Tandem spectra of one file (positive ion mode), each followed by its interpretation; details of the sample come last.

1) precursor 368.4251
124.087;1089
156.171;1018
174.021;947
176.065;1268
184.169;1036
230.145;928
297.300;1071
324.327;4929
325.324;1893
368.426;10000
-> Tentative composition C25H54N+. Some main peaks are unassigned, so the spectrum may be mixed. It comes off at 10.9 min.

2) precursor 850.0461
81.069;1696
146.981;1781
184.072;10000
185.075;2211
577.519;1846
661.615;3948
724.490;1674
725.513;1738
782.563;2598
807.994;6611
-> Precursor loses C3H6 to 807.994. It comes off at 9.5 min.

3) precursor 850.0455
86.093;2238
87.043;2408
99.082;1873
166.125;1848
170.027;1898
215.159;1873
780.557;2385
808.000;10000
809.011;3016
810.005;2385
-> Precursor loses C3H6 to 808.000. By mass alone: 87.043 C4H7O2+. It comes off at 11.9 min.

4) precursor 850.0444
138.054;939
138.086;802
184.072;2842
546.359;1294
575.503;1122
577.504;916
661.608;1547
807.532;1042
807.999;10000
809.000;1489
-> Precursor loses C3H6 to 807.999. It comes off at 7.6 min.

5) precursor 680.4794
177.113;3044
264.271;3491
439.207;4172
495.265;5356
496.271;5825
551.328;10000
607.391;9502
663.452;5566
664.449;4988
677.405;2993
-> Tentative composition C42H67NO4P+. This spectrum alone may not be enough to confirm it. It comes off at 11.7 min.

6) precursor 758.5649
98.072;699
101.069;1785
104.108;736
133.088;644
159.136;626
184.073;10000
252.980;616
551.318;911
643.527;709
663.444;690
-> Likely formula C42H80NO8P ([M+H]+, ion C42H81NO8P+). Estimated probability 0.90. It comes off at 13.1 min.
Assigned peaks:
643.527: C41H71O5+
159.136: C9H19O2+
104.108: C5H14NO+

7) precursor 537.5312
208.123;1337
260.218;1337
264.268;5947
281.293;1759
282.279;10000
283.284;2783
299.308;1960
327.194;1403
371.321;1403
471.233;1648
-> Candidate ion formulas, none certain: C34H69N2O2+ (53% of fragment height). It comes off at 13.1 min.

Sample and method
Study organism: Homo sapiens
Instrument: maXis
Preparation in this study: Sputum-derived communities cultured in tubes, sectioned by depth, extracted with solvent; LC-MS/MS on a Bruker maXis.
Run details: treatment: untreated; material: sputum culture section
Data set: 3D WinCF Tubes
Repository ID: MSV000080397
